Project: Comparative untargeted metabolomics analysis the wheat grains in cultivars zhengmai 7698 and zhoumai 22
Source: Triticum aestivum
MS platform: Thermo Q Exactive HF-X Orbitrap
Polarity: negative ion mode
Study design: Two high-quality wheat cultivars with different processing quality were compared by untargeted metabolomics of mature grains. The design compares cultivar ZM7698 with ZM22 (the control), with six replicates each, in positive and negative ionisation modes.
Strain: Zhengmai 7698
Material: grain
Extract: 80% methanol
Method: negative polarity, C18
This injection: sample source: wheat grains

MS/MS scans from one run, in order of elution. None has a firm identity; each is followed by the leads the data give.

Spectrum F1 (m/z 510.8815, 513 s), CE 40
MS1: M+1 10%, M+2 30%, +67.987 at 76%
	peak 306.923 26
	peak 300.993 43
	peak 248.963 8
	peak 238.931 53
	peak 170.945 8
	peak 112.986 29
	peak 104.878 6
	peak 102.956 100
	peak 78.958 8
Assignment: Likely inorganic or metal-containing ion. (p = 0.80)

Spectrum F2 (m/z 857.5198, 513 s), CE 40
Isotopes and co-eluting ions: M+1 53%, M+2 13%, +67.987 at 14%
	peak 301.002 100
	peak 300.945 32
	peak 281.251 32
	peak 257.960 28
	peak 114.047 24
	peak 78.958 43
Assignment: Tentative composition C45H78O13P-.

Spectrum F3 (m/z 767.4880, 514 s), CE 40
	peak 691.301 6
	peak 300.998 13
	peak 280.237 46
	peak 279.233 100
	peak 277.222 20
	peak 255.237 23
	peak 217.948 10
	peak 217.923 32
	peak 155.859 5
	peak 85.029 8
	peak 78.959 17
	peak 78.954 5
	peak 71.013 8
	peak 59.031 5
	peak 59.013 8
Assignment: Tentative composition C40H73NaO10P-. This ion alone may not settle the call. The spectrum may be mixed.

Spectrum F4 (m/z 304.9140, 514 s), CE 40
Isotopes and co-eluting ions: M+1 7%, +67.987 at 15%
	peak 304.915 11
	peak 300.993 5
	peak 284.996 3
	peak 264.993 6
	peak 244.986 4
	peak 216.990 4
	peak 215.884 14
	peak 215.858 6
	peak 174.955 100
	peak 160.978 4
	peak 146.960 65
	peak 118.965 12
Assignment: Likely inorganic or metal-containing ion. (p = 0.80)

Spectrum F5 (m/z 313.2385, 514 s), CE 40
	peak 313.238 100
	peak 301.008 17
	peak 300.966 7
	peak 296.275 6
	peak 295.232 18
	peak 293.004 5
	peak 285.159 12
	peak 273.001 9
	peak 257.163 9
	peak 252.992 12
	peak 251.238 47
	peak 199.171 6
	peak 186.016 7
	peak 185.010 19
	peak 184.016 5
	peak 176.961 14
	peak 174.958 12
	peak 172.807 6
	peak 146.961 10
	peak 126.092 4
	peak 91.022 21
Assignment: Tentative composition C18H33O4-. The spectrum may be mixed.

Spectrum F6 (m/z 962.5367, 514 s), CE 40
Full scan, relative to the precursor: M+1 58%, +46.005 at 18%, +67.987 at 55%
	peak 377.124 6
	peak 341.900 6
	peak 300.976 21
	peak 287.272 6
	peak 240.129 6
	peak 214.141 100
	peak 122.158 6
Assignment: Tentative composition C47H80NO19-. This scan alone may not settle the call. Some main peaks are unassigned, so the spectrum may be mixed.

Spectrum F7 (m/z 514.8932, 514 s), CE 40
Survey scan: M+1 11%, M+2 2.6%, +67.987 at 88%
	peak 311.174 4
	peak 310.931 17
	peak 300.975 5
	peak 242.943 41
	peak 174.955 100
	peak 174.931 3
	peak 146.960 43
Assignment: Likely inorganic or metal-containing ion. This scan alone may not settle the call. (p = 0.78)

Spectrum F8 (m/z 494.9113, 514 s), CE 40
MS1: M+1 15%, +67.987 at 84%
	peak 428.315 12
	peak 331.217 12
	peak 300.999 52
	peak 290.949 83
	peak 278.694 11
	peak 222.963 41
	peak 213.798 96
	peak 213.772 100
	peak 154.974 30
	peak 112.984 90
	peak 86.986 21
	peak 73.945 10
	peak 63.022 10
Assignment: Likely inorganic or metal-containing ion. (p = 0.65)

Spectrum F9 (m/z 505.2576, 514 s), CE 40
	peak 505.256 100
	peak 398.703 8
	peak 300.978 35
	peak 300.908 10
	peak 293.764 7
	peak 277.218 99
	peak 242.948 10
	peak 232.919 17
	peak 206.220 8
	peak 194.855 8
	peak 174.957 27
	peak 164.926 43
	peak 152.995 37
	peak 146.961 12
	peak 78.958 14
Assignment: Composition C24H42O9P-; not identified further. The spectrum may be mixed.

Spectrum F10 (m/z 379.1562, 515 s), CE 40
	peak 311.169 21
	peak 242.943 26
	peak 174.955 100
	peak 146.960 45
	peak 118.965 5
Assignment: Composition C18H28NaO5S-; not identified further. This ion alone may not settle the call. Some main peaks are unassigned, so the spectrum may be mixed. The spectrum may be mixed.

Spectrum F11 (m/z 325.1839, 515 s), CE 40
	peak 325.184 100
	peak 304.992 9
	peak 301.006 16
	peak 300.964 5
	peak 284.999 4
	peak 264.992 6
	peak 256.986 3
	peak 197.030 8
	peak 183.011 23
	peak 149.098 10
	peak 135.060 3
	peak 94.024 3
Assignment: [M-H]- of C18H30O3S; a weak lead is Dodecylbenzenesulfonic acid, CCCCCCCCCCCCc1ccc(S(=O)(=O)O)cc1 or something close to it. The spectrum may be mixed.

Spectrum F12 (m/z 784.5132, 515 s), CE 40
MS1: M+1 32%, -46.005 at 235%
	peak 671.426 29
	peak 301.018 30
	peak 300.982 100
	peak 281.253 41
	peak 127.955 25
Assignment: Tentative composition C42H75NO10P-. Some main peaks are unassigned, so the spectrum may be mixed.

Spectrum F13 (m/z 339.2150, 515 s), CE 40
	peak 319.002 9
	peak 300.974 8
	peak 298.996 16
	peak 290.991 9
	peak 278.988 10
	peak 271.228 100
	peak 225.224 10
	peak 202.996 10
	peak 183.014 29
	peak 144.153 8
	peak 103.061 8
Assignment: Tentative composition C17H32NaO5-. This ion alone may not settle the call. The spectrum may be mixed.

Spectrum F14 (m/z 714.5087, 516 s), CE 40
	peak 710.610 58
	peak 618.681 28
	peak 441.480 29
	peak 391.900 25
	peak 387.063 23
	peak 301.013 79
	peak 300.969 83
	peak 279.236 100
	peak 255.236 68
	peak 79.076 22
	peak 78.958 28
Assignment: Tentative composition C39H73NO8P-. Some main peaks are unassigned, so the spectrum may be mixed. The spectrum may be mixed.

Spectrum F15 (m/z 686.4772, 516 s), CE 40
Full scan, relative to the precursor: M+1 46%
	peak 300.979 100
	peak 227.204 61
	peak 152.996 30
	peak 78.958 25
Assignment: Tentative composition C37H69NO8P-.

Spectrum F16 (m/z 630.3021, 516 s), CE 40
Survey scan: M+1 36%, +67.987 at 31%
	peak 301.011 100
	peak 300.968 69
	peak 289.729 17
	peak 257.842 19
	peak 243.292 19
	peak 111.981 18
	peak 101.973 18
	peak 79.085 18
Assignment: Tentative composition C28H50NNaO11P-. This ion alone may not settle the call.

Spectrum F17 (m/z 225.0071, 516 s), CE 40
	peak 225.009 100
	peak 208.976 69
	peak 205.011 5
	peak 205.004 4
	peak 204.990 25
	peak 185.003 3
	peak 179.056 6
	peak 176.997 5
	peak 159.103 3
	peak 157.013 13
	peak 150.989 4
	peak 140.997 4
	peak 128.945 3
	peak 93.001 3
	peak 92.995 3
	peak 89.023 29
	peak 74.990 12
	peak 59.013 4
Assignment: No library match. Formula: undetermined. The spectrum may be mixed.

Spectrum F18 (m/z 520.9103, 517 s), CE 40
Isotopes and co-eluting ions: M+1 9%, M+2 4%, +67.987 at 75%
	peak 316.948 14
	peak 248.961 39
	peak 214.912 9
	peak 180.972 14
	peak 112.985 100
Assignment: Likely inorganic or metal-containing ion. (p = 0.80)

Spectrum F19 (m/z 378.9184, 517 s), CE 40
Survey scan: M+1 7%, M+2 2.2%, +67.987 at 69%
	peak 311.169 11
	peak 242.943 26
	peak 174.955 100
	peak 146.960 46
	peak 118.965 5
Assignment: Likely inorganic or metal-containing ion. (p = 0.80)
